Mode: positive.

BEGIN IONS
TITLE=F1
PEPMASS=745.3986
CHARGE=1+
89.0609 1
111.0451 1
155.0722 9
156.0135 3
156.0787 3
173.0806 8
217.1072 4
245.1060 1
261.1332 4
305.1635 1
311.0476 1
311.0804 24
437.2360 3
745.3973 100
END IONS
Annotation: Tentative composition C32H66KO16+. This ion alone may not settle the call. Retention time: 202 s.

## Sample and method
Species: Homo sapiens
Mass spectrometer: Q Exactive
Study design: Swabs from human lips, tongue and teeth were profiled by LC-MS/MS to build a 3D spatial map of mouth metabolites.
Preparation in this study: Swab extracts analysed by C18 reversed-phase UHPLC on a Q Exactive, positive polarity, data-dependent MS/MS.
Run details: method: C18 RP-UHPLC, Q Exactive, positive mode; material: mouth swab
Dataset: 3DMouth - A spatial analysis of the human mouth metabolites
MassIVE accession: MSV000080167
